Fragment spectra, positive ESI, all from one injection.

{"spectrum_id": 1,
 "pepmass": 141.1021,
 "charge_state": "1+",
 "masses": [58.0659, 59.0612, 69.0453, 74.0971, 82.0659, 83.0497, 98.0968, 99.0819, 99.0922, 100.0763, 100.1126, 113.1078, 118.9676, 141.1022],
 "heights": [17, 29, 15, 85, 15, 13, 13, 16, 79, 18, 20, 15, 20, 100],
 "assignment": ["C3H8N+ (loss of C4H5NO)", "C2H7N2+ (loss of C5H6O)", "C3H5N2+ (loss of C4H8O)", "C4H12N+ (loss of C3HNO)", "C5H8N+ (loss of C2H5NO)", "C5H7O+ (loss of C2H6N2)", "C6H12N+ (loss of HNCO)", "", "C5H11N2+ (loss of C2H2O)", "C5H10NO+ (loss of C2H3N)", "", "C6H13N2+ (loss of CO)", "", "precursor"]}
Result: Likely formula C7H12N2O ([M+H]+, ion C7H13N2O+). Retention 5.8 min.

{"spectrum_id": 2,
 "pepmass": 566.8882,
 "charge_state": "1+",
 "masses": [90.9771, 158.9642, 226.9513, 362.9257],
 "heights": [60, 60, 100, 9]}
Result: Reads as inorganic or metal-containing ion. Retention 5.9 min.

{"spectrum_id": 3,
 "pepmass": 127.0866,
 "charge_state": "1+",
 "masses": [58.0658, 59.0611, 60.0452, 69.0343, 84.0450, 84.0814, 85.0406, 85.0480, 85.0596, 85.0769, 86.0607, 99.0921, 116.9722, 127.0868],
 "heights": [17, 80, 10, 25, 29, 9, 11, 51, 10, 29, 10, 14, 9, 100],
 "assignment": ["C3H8N+ (loss of C3H3NO)", "C2H7N2+ (loss of C4H4O)", "C2H6NO+ (loss of C4H5N)", "C4H5O+ (loss of C2H6N2)", "C4H6NO+ (loss of C2H5N)", "C5H10N+ (loss of HNCO)", "C3H5N2O+ (loss of C3H6)", "", "", "C4H9N2+ (loss of C2H2O)", "C4H8NO+ (loss of C2H3N)", "C5H11N2+ (loss of CO)", "", "precursor"]}
Result: Likely formula C6H10N2O ([M+H]+, ion C6H11N2O+). Retention 5.8 min.

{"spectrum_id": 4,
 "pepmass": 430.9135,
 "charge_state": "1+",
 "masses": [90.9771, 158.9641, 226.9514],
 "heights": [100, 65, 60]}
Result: Probably not a sample metabolite as such: salt cluster ion, C6H6O12Na7+. Retention 5.8 min.

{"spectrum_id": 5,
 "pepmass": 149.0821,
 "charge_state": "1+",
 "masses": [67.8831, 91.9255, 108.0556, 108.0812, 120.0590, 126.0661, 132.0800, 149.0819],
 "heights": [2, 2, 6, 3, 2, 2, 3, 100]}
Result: Best ion formula, uncertain: C7H9N4+. Retention 5.7 min.

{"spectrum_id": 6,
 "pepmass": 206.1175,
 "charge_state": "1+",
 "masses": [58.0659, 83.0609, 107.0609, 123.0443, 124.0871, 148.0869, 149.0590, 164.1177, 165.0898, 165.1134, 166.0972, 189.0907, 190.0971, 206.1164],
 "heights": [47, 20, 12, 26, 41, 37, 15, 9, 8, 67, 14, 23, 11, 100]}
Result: Composition C12H16NO2+; not identified further. This scan alone may not settle the call. Retention 5.8 min.

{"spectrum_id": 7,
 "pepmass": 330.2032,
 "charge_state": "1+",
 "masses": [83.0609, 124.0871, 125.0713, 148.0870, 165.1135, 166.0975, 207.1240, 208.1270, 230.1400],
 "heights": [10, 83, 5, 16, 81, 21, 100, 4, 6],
 "assignment": ["C4H7N2+", "C6H10N3+", "C6H9N2O+", "C8H10N3+", "C8H13N4+", "C8H12N3O+", "C10H15N4O+", "", "C12H16N5+"]}
Result: Best ion formula, uncertain: C16H24N7O+. Another ion of the same compound would help confirm this. Retention 5.9 min.

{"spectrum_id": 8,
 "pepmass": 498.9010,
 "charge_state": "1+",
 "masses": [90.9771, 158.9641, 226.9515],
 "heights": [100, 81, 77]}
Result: Probably not a sample metabolite as such: salt cluster ion, C7H3O10F6Na6+. Retention 5.8 min.

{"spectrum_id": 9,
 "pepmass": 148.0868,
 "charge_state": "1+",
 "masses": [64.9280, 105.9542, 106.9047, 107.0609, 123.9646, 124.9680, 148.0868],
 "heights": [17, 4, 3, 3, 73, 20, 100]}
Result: Best ion formula, uncertain: C8H10N3+. Much of the strong signal is not assigned to this ion. Retention 5.8 min.

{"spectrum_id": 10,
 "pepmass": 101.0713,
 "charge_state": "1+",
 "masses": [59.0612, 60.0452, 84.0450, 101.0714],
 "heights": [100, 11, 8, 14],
 "assignment": ["C2H7N2+ (loss of C2H2O)", "C2H6NO+ (loss of C2H3N)", "C4H6NO+ (loss of NH3)", "precursor"]}
Result: Likely formula C4H8N2O ([M+H]+, ion C4H9N2O+). Likely class: Carboxylic acids and derivatives. Retention 5.8 min.
Possible structures for C4H8N2O [M+H]+ (probability): N-(1-aminoethylidene)acetamide, CC(=O)N=C(C)N, p=0.10; N-(methyliminomethyl)acetamide, CN=CNC(C)=O, p=0.05; none of these, p=0.85

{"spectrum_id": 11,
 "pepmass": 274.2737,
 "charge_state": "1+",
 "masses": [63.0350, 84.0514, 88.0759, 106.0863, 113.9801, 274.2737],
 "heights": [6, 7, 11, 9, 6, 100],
 "assignment": ["", "", "C4H10NO+", "C4H12NO2+", "", "precursor"]}
Result: Composition C16H36NO2+; not identified further. Retention 5.8 min.
Possible structures (probability): Palmitic acid, CCCCCCCCCCCCCCCC(=O)O as [M+NH4]+, p=0.30; Lauryldiethanolamine, CCCCCCCCCCCCN(CCO)CCO as [M+H]+, p=0.10; none of these, p=0.60

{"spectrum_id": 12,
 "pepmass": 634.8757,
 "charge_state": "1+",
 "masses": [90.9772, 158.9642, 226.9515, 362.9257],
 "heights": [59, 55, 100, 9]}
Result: Reads as inorganic or metal-containing ion. Retention 5.8 min.

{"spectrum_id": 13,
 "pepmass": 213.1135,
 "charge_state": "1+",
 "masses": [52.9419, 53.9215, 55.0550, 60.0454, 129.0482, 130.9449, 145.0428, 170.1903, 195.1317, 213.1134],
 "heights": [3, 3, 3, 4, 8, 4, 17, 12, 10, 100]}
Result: Best ion formula, uncertain: C12H13N4+. Another ion of the same compound would help confirm this. Retention 5.8 min.

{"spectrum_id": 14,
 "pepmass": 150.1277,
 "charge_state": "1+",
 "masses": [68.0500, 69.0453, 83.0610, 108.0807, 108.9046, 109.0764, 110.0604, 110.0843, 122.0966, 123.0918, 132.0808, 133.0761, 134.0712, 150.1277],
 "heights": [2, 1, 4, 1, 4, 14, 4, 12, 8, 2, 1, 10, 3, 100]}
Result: Composition C10H16N+; not identified further. Retention 5.8 min.

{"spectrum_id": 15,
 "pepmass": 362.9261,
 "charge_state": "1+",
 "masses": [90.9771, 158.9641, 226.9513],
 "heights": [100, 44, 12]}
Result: Probably not a sample metabolite as such: salt cluster ion, C5H5O10Na6+. Retention 5.8 min.

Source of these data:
Source given for the study: Rattus norvegicus
Instrument: Q Exactive
Method: wash method
Dataset: ONR Primary - Stool and Plasma
